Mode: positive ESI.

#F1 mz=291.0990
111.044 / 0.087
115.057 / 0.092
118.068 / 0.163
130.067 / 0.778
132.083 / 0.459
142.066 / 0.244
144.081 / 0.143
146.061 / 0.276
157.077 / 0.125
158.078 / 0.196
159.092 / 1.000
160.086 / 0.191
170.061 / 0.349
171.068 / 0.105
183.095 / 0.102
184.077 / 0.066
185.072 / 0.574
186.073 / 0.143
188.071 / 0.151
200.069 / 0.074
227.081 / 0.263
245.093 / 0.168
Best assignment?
Tentatively Malonyltryptophan, O=C(O)CC(=O)NC(Cc1c[nH]c2ccccc12)C(=O)O (C14H14N2O5, [M+H]+). Retention time: 132 s.
Peaks: 245.093 = C13H13N2O3+ (CH2O2 lost); 227.081 = C13H11N2O2+ (CH2O2 + H2O lost); 188.071 = C11H10NO2+ (C3H5NO3 lost); 185.072 = C11H9N2O+ (C3H6O4 lost); 184.077 = C12H10NO+ (C2H5NO4 lost); 170.061 = C11H8NO+ (C3H7NO4 lost); 159.092 = C10H11N2+ (C4H4O5 lost); 157.077 = C10H9N2+ (C4H6O5 lost); 146.061 = C9H8NO+ (C5H7NO4 lost); 144.081 = C10H10N+ (C4H5NO5 lost); 142.066 = C10H8N+ (C4H7NO5 lost); 132.083 = C9H10N+ (C5H5NO5 lost); 130.067 = C9H8N+ (C5H7NO5 lost); 115.057 = C9H7+ (C5H8N2O5 lost); 111.044 = C6H7O2+ (C8H8N2O3 lost)
Ranked candidates for C14H14N2O5 [M+H]+: Malonyltryptophan, O=C(O)CC(=O)NC(Cc1c[nH]c2ccccc12)C(=O)O (0.65); none of these (0.35)

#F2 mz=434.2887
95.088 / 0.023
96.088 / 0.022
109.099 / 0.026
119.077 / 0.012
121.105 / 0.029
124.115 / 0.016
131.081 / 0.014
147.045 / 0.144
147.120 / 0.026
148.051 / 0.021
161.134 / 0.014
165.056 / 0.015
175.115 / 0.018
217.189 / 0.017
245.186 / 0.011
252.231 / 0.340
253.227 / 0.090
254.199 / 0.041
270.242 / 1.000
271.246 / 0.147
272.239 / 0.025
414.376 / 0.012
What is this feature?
Ion formula probably C25H40NO5+. Retention time: 228 s.
Peaks: 270.242 = C16H32NO2+ (C9H8O3 lost); 252.231 = C16H30NO+ (C9H10O4 lost); 147.045 = C9H7O2+

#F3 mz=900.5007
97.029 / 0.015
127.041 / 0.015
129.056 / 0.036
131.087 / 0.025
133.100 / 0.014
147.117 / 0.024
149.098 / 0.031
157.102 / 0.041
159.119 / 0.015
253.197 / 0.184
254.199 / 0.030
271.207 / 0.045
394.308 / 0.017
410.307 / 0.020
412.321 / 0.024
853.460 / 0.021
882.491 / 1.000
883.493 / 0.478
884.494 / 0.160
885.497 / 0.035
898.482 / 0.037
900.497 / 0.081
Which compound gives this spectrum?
[M+H]+ of C45H73NO17; a weak lead is CC1CNC2(OC3CC4C5CC=C6CC(OC7OC(CO)C(O)C(OC8OC(CO)C(O)C(O)C8O)C7OC7OC(C)C(O)C(O)C7O)CCC6(C)C5CCC4(C)C3C2C)C(O)C1 or something close to it. Class: Steroids and steroid derivatives. Retention time: 129 s.
Peaks: 900.497 = C45H74NO17+ (precursor); 882.491 = C45H72NO16+ (H2O lost); 271.207 = C19H27O+; 253.197 = C19H25+; 157.102 = C12H13+

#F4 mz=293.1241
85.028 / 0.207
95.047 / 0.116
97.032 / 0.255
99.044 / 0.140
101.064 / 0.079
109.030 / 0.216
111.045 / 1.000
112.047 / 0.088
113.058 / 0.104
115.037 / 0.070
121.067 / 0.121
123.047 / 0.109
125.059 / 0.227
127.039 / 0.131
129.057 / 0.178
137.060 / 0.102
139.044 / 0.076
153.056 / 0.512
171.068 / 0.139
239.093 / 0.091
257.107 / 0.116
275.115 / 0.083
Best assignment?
Ion formula probably C12H21O8+. Retention time: 145 s.
Peaks: 275.115 = C12H19O7+ (H2O lost); 239.093 = C12H15O5+ (3 H2O lost); 171.068 = C8H11O4+ (C4H10O4 lost); 153.056 = C8H9O3+ (C4H12O5 lost); 137.060 = C8H9O2+ (C4H12O6 lost); 129.057 = C6H9O3+ (C6H12O5 lost); 127.039 = C6H7O3+ (C6H14O5 lost); 125.059 = C7H9O2+ (C5H12O6 lost); 121.067 = C8H9O+ (C4H12O7 lost); 111.045 = C6H7O2+ (C6H14O6 lost); 109.030 = C6H5O2+ (C6H16O6 lost); 99.044 = C5H7O2+ (C7H14O6 lost); 85.028 = C4H5O2+

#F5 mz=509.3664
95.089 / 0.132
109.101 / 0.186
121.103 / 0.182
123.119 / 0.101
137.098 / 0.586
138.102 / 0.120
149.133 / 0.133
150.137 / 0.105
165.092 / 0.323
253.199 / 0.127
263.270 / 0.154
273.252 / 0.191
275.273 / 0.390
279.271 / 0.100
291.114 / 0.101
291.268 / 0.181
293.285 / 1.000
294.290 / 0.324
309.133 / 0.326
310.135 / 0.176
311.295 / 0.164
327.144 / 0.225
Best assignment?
Low-mass fragments fit 123.119 C9H15+, 121.103 C9H13+. Retention time: 190 s.

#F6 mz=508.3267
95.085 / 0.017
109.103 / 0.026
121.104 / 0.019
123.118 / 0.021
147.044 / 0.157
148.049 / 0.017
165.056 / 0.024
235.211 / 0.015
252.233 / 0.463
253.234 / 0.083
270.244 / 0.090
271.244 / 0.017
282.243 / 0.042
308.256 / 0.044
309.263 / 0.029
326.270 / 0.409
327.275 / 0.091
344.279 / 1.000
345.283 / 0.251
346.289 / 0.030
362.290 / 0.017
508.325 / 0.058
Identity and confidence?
Ion formula probably C28H46NO7+. Retention time: 213 s.
Peaks: 508.325 = C28H46NO7+ (precursor); 344.279 = C19H38NO4+ (C9H8O3 lost); 326.270 = C19H36NO3+ (C9H10O4 lost); 282.243 = C17H32NO2+; 270.244 = C16H32NO2+; 252.233 = C16H30NO+; 147.044 = C9H7O2+

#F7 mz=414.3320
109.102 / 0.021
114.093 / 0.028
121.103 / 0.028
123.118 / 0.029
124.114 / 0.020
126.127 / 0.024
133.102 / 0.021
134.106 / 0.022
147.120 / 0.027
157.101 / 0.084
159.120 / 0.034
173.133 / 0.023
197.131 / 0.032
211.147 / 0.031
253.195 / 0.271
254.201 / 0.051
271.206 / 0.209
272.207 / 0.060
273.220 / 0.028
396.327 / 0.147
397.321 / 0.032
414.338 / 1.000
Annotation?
Low-mass fragments fit 126.127 C8H16N+, 124.114 C8H14N+, 123.118 C9H15+, 121.103 C9H13+. Formula candidates: C22H44N3O4+, score 0.21. Retention time: 232 s.

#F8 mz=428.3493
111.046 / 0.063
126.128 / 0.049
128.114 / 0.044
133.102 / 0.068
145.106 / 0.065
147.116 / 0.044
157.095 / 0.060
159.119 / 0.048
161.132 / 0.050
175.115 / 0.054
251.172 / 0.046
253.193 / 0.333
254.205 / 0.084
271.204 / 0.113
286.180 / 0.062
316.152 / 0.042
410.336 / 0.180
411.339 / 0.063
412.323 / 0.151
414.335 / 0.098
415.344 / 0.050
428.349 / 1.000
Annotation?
Formula candidates: C23H46N3O4+, score 0.65. If right, neutral C23H45N3O4, [M+H]+. Under C23H46N3O4+: main product ions: 414.335 C22H44N3O4+, 412.323 C22H42N3O4+, 410.336 C23H44N3O3+, 286.180 C13H24N3O4+, 271.204 C14H27N2O3+, 253.193 C14H25N2O2+, 161.132 C12H17+, 159.119 C12H15+, 147.116 C6H15N2O2+, 133.102 C10H13+, 126.128 C8H16N+, 111.046 C6H7O2+. Retention time: 185 s.

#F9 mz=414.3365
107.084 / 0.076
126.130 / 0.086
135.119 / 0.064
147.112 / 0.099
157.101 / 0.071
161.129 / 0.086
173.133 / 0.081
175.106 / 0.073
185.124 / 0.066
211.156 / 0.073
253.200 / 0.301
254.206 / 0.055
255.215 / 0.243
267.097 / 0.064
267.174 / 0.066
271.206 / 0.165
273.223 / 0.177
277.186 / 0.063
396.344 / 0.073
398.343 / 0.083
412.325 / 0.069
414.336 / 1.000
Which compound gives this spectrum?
Ion formula C27H44NO2+; adduct and structure open. This scan alone may not settle the call. Retention time: 263 s.

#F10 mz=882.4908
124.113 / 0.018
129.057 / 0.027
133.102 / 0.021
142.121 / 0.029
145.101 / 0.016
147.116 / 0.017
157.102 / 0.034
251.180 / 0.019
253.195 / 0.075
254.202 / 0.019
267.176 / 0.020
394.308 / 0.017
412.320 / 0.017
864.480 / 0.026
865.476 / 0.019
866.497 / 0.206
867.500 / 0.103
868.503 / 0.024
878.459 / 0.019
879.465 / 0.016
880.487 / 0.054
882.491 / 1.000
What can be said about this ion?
Ion formula probably C45H72NO16+. Retention time: 151 s.

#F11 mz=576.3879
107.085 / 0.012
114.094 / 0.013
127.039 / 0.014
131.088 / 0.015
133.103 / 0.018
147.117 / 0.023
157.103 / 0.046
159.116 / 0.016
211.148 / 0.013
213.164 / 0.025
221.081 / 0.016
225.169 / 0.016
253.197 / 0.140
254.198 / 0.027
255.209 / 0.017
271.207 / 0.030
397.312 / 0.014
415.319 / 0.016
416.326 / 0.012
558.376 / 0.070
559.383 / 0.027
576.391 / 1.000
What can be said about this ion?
[M+H]+ of C33H53NO7; a weak lead is 3beta-{O-glucopyranosyloxy}-22alphaN-spirosol-5-ene, CC1CCC2(NC1)OC1CC3C4CC=C5CC(OC6OC(CO)C(O)C(O)C6O)CCC5(C)C4CCC3(C)C1C2C or something close to it. Retention time: 187 s.
Peaks: 576.391 = C33H54NO7+ (precursor); 558.376 = C33H52NO6+ (H2O lost); 415.319 = C27H43O3+ (C6H11NO4 lost); 397.312 = C27H41O2+ (C6H13NO5 lost); 271.207 = C19H27O+; 255.209 = C19H27+; 253.197 = C19H25+; 221.081 = C12H13O4+; 213.164 = C16H21+; 211.148 = C16H19+; 159.116 = C12H15+; 157.103 = C12H13+; 147.117 = C11H15+; 133.103 = C10H13+; 131.088 = C10H11+; 127.039 = C6H7O3+; 107.085 = C8H11+
Ranked candidates for C33H53NO7 [M+H]+: 3beta-{O-glucopyranosyloxy}-22alphaN-spirosol-5-ene, CC1CCC2(NC1)OC1CC3C4CC=C5CC(OC6OC(CO)C(O)C(O)C6O)CCC5(C)C4CCC3(C)C1C2C (0.53); none of these (0.47)

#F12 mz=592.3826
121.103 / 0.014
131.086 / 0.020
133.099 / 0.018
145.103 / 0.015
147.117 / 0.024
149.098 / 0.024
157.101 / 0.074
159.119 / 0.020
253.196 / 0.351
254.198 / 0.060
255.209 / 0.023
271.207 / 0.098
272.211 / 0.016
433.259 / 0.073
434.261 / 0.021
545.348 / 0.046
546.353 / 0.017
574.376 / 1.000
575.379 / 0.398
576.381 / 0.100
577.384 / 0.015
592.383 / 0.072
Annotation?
Likely formula C33H53NO8 ([M+H]+, ion C33H54NO8+). Retention time: 115 s.
Peaks: 592.383 = C33H54NO8+ (precursor); 574.376 = C33H52NO7+ (H2O lost); 545.348 = C32H49O7+ (CH5NO lost); 433.259 = C25H37O6+ (C8H17NO2 lost); 271.207 = C19H27O+; 253.196 = C19H25+; 157.101 = C12H13+

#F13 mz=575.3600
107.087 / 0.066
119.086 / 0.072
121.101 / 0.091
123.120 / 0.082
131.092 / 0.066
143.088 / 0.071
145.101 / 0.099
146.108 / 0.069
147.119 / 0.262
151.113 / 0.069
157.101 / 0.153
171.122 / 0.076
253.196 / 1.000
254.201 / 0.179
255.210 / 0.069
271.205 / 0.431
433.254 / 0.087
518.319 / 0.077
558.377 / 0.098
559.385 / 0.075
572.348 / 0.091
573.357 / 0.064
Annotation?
Ion formula probably C33H51O8+. Retention time: 226 s.
Peaks: 271.205 = C19H27O+; 255.210 = C19H27+; 253.196 = C19H25+; 157.101 = C12H13+; 151.113 = C10H15O+; 147.119 = C11H15+; 145.101 = C11H13+; 143.088 = C11H11+; 121.101 = C9H13+; 119.086 = C9H11+; 107.087 = C8H11+

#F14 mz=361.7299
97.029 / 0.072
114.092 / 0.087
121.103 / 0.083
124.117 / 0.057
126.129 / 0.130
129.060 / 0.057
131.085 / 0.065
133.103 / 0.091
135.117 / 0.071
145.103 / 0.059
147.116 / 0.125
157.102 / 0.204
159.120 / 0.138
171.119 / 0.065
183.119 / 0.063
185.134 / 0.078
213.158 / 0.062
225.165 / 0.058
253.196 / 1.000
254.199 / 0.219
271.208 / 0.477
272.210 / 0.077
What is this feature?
Low-mass fragments fit 126.129 C8H16N+, 121.103 C9H13+. Retention time: 160 s.

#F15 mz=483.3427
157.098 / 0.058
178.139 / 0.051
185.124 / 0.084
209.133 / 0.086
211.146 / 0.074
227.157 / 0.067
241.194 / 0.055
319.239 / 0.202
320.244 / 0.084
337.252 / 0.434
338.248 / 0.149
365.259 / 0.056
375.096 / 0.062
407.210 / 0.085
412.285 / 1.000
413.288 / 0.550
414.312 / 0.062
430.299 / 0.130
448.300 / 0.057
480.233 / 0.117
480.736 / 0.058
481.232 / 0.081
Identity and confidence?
Tentatively glycocholic acid, CC(CCC(=O)NCC(=O)O)C1CCC2C3C(O)CC4CC(O)CCC4(C)C3CC(O)C12C (C26H43NO6, [M+NH4]+). Class: Steroids and steroid derivatives. Retention time: 218 s.
Peaks: 430.299 = C26H40NO4+ (2 H2O + NH3 lost); 413.288 = C23H41O6+ (C3H6N2 lost); 412.285 = C26H38NO3+ (H9NO3 lost); 365.259 = C24H33N2O+ (C2H14O5 lost); 338.248 = C23H32NO+ (C3H15NO5 lost); 319.239 = C19H31N2O2+ (C7H16O4 lost); 227.157 = C15H19N2+; 211.146 = C11H19N2O2+; 209.133 = C16H17+; 157.098 = C7H13N2O2+
Ranked candidates for C26H43NO6 [M+NH4]+: glycocholic acid, CC(CCC(=O)NCC(=O)O)C1CCC2C3C(O)CC4CC(O)CCC4(C)C3CC(O)C12C (0.69); none of these (0.31)

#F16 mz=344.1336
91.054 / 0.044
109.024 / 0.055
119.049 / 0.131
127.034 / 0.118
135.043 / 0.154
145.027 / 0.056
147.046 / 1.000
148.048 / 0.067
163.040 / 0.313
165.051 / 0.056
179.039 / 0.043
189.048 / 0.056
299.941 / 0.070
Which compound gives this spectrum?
[M+NH4]+ of C15H18O8; a weak lead is Coumaroyl Hexoside, O=C(C=Cc1ccc(O)cc1)OC1OC(CO)C(O)C(O)C1O or something close to it. Class: Cinnamic acids and derivatives. Retention time: 90 s.
Peaks: 163.040 = C9H7O3+ (C6H15NO5 lost); 147.046 = C9H7O2+ (C6H15NO6 lost); 135.043 = C8H7O2+; 119.049 = C8H7O+; 91.054 = C7H7+
Ranked candidates for C15H18O8 [M+NH4]+: Coumaroyl Hexoside, O=C(C=Cc1ccc(O)cc1)OC1OC(CO)C(O)C(O)C1O (0.54); O=C(C=Cc1ccccc1O)OC1OC(CO)C(O)C(O)C1O (0.05); O=C(C=Cc1ccc(O)cc1)OCC1OC(O)C(O)C(O)C1O (0.04); O=C(O)C=Cc1ccc(OC2OC(CO)C(O)C(O)C2O)cc1 (0.04); none of these (0.33)

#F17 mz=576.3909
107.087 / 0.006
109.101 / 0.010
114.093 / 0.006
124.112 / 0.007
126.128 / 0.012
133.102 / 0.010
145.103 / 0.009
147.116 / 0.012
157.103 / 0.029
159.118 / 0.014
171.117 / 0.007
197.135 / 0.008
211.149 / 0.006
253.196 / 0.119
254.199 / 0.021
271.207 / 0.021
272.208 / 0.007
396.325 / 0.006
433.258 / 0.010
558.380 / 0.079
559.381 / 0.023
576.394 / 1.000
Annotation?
[M+H]+ of C33H53NO7; a weak lead is 3beta-{O-glucopyranosyloxy}-22alphaN-spirosol-5-ene, CC1CCC2(NC1)OC1CC3C4CC=C5CC(OC6OC(CO)C(O)C(O)C6O)CCC5(C)C4CCC3(C)C1C2C or something close to it. Retention time: 160 s.
Peaks: 576.394 = C33H54NO7+ (precursor); 558.380 = C33H52NO6+ (H2O lost); 433.258 = C25H37O6+ (C8H17NO lost); 271.207 = C19H27O+; 253.196 = C19H25+; 211.149 = C16H19+; 197.135 = C15H17+; 171.117 = C13H15+; 159.118 = C12H15+; 157.103 = C12H13+; 147.116 = C11H15+; 145.103 = C11H13+; 133.102 = C10H13+; 126.128 = C8H16N+; 124.112 = C8H14N+; 114.093 = C6H12NO+; 109.101 = C8H13+; 107.087 = C8H11+
Ranked candidates for C33H53NO7 [M+H]+: 3beta-{O-glucopyranosyloxy}-22alphaN-spirosol-5-ene, CC1CCC2(NC1)OC1CC3C4CC=C5CC(OC6OC(CO)C(O)C(O)C6O)CCC5(C)C4CCC3(C)C1C2C (0.57); none of these (0.43)

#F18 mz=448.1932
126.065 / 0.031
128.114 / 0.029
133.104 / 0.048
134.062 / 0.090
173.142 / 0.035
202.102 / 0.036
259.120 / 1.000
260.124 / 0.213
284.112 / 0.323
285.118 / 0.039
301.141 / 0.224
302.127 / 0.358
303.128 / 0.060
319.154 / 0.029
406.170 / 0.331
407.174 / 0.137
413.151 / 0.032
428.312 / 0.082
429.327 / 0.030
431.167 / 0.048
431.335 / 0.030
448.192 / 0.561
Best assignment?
Tentatively NC1=NC2NCC(CNc3ccc(C(=O)NC(CCC(=O)O)C(=O)O)cc3)NC2C(=O)N1 (C19H25N7O6, [M+H]+). Retention time: 90 s.
Peaks: 448.192 = C19H26N7O6+ (precursor); 431.167 = C19H23N6O6+ (NH3 lost); 406.170 = C18H24N5O6+ (CH2N2 lost); 302.127 = C14H16N5O3+ (C5H10N2O3 lost); 134.062 = C8H8NO+; 133.104 = C10H13+
Ranked candidates for C19H25N7O6 [M+H]+: NC1=NC2NCC(CNc3ccc(C(=O)NC(CCC(=O)O)C(=O)O)cc3)NC2C(=O)N1 (0.55); none of these (0.45)

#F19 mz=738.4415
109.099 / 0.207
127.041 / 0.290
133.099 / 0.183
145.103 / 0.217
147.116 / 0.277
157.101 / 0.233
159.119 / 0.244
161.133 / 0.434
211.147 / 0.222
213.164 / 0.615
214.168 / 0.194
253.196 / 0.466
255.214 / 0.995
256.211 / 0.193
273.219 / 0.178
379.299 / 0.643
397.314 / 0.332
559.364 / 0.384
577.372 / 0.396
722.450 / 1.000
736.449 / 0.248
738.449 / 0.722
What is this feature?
Ion formula probably C39H64NO12+. This scan alone may not settle the call. Retention time: 188 s.
Peaks: 738.449 = C39H64NO12+ (precursor); 577.372 = C33H53O8+ (C6H11NO4 lost); 559.364 = C33H51O7+ (C6H13NO5 lost); 397.314 = C27H41O2+; 379.299 = C27H39O+; 256.211 = C18H26N+; 255.214 = C19H27+; 253.196 = C19H25+; 213.164 = C16H21+; 211.147 = C16H19+; 161.133 = C12H17+; 159.119 = C12H15+; 157.101 = C12H13+; 147.116 = C11H15+; 145.103 = C11H13+; 127.041 = C6H7O3+

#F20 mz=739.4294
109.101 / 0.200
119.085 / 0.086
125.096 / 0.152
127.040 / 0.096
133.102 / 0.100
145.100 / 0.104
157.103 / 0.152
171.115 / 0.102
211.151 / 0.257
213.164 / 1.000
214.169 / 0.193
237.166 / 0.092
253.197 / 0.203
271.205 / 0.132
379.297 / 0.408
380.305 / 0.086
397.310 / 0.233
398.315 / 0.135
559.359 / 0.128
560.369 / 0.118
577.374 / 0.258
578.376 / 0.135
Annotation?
Ion formula probably C39H63O13+. Retention time: 199 s.
Peaks: 577.374 = C33H53O8+ (C6H10O5 lost); 397.310 = C27H41O2+; 379.297 = C27H39O+; 271.205 = C19H27O+; 253.197 = C19H25+; 237.166 = C18H21+; 213.164 = C16H21+; 211.151 = C16H19+; 157.103 = C12H13+; 133.102 = C10H13+; 127.040 = C6H7O3+; 125.096 = C8H13O+; 119.085 = C9H11+; 109.101 = C8H13+
Ranked candidates for C39H62O13 [M+H]+: Funkioside C, CC1CCC2(OC1)OC1CC3C4CC=C5CC(OC6OC(CO)C(OC7OC(CO)C(O)C(O)C7O)C(O)C6O)CCC5(C)C4CCC3(C)C1C2C (0.16); CC1CCC2(OC1)OC1CC3C4CC=C5CC(OC6OC(CO)C(O)C(OC7OC(CO)C(O)C(O)C7O)C6O)CCC5(C)C4CCC3(C)C1C2C (0.07); CC1CCC2(OC1)OC1CC3(O)C4CC=C5CC(OC6OC(CO)C(O)C(O)C6OC6OC(C)C(O)C(O)C6O)CCC5(C)C4CCC3(C)C1C2C (0.05); none of these (0.72)

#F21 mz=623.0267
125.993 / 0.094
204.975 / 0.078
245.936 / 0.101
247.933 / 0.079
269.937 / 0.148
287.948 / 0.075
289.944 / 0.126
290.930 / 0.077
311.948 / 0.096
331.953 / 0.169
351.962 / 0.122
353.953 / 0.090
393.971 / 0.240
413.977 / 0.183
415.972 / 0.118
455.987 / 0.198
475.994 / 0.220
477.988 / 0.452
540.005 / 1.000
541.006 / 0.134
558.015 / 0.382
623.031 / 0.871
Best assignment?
Reads as inorganic or metal-containing ion. Retention time: 40 s.

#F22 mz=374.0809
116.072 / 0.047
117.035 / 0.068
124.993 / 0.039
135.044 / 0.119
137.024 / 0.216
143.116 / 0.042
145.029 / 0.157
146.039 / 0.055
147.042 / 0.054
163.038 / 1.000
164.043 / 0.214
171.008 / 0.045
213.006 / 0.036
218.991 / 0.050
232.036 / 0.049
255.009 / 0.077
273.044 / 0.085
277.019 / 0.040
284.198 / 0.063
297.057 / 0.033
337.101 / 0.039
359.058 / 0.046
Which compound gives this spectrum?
Formula candidates: C17H16N3O5S+, score 0.55. If right, neutral C17H15N3O5S, [M+H]+. Under C17H16N3O5S+: fragment formulas: 255.009 C9H7N2O5S+, 232.036 C10H6N3O4+, 163.038 C4H7N2O5+, 147.042 C4H7N2O4+, 146.039 C4H8N3OS+, 145.029 C9H5O2+, 137.024 C7H5O3+, 135.044 C8H7O2+, 117.035 C8H5O+, 116.072 C5H10NO2+. Retention time: 82 s.

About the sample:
The study covers: Solanum lycopersicum, Capsicum annuum, Solanum umbelliferum
Acquired on: micrOTOF-Q II
This injection: material: leaf; extract: ethyl acetate:methanol:water 2:2:1
Project: 3D Nightshades MTQ
Accession: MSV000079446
